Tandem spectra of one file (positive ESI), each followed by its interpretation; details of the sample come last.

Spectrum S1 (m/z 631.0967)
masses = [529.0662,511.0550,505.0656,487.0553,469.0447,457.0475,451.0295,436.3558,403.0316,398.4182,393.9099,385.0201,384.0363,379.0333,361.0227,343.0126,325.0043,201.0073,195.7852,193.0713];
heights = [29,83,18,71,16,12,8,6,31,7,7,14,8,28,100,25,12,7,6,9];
Formula candidates: C25H27O17S+ 0.90. Top candidate: [M+H]+ of C25H26O17S. Under C25H27O17S+: fragments: 529.0662 C21H21O14S+, 511.0550 C21H19O13S+, 505.0656 C19H21O14S+, 487.0553 C19H19O13S+, 379.0333 C13H15O11S+, 361.0227 C13H13O10S+, 343.0126 C13H11O9S+, 325.0043 C9H9O13+, 201.0073 C4H9O7S+, 193.0713 C7H13O6+. Precursor loses C6H10O5 to 469.0447. tR 296 s.

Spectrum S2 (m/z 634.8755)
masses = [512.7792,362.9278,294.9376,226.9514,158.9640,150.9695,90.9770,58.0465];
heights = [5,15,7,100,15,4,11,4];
Reads as inorganic or metal-containing ion. Confidence 0.80. tR 108 s.

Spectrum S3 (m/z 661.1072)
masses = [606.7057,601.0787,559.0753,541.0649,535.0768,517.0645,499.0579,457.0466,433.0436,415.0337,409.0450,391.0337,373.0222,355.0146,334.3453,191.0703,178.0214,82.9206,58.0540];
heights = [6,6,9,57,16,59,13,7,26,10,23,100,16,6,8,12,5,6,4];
Formula candidates: C33H22N2NaO12+ 0.12. tR 297 s.

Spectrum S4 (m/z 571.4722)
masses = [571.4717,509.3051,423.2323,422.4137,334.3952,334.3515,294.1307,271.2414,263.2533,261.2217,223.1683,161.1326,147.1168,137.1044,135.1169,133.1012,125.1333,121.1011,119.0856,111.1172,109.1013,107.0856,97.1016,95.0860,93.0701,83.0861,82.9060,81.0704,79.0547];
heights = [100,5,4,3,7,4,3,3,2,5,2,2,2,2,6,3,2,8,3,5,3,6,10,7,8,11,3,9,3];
Best ion formula, uncertain: C37H63O4+. tR 370 s.
Peak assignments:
- m/z 571.4717 precursor
- m/z 271.2414 C20H31+
- m/z 261.2217 C18H29O+
- m/z 161.1326 C12H17+
- m/z 147.1168 C11H15+
- m/z 135.1169 C10H15+
- m/z 133.1012 C10H13+
- m/z 125.1333 C9H17+
- m/z 121.1011 C9H13+
- m/z 119.0856 C9H11+
- m/z 111.1172 C8H15+
- m/z 109.1013 C8H13+
- m/z 107.0856 C8H11+
- m/z 97.1016 C7H13+
- m/z 95.0860 C7H11+
- m/z 93.0701 C7H9+
- m/z 83.0861 C6H11+
- m/z 81.0704 C6H9+
- m/z 79.0547 C6H7+

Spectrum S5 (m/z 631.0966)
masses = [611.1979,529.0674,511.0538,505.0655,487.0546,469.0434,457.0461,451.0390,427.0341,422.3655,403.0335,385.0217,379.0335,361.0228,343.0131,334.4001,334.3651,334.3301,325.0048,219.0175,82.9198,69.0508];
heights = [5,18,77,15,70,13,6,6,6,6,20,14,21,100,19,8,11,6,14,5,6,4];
Formula candidates: C25H27O17S+ 0.89. Top candidate: [M+H]+ of C25H26O17S. Under C25H27O17S+: fragment formulas: 529.0674 C21H21O14S+, 505.0655 C19H21O14S+, 487.0546 C19H19O13S+, 469.0434 C19H17O12S+, 451.0390 C12H19O16S+, 403.0335 C15H15O11S+, 385.0217 C15H13O10S+, 379.0335 C13H15O11S+, 361.0228 C13H13O10S+, 325.0048 C9H9O13+, 219.0175 C4H11O8S+. Precursor loses C6H10O5 to 469.0434. tR 295 s.

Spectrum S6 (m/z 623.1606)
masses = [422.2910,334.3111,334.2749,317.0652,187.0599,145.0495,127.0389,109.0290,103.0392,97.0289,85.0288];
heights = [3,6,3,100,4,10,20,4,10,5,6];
[M+H]+ of C28H30O16; a weak lead is COc1cc(-c2oc3cc(O)cc(O)c3c(=O)c2OC2OC(COC(=O)CC(C)(O)CC(=O)O)C(O)C(O)C2O)ccc1O or something close to it. Confidence 0.52. tR 300 s.
Chance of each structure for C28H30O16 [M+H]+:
- COc1cc(-c2oc3cc(O)cc(O)c3c(=O)c2OC2OC(COC(=O)CC(C)(O)CC(=O)O)C(O)C(O)C2O)ccc1O (0.19)
- not listed (0.81)
Peak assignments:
- m/z 317.0652 C16H13O7+
- m/z 187.0599 C8H11O5+
- m/z 145.0495 C6H9O4+
- m/z 127.0389 C6H7O3+
- m/z 103.0392 C4H7O3+
- m/z 97.0289 C5H5O2+
- m/z 85.0288 C4H5O2+

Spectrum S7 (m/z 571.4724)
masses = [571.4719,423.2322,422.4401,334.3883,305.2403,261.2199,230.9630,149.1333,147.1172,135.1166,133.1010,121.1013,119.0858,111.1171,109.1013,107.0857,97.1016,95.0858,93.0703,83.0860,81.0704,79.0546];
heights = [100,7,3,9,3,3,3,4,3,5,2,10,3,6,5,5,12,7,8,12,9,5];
Best ion formula, uncertain: C37H63O4+. tR 369 s.
Peak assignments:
- m/z 571.4719 precursor
- m/z 149.1333 C11H17+
- m/z 147.1172 C11H15+
- m/z 135.1166 C10H15+
- m/z 133.1010 C10H13+
- m/z 121.1013 C9H13+
- m/z 119.0858 C9H11+
- m/z 111.1171 C8H15+
- m/z 109.1013 C8H13+
- m/z 107.0857 C8H11+
- m/z 97.1016 C7H13+
- m/z 95.0858 C7H11+
- m/z 93.0703 C7H9+
- m/z 83.0860 C6H11+
- m/z 81.0704 C6H9+
- m/z 79.0546 C6H7+

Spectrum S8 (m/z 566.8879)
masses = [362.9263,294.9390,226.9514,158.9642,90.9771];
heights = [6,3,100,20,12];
Reads as inorganic or metal-containing ion. Confidence 0.80. tR 108 s.

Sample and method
Species: Opuntia streptacantha
Instrument: Orbitrap Fusion
Setting: botanical garden, adult live plants
Material: leaf
Title: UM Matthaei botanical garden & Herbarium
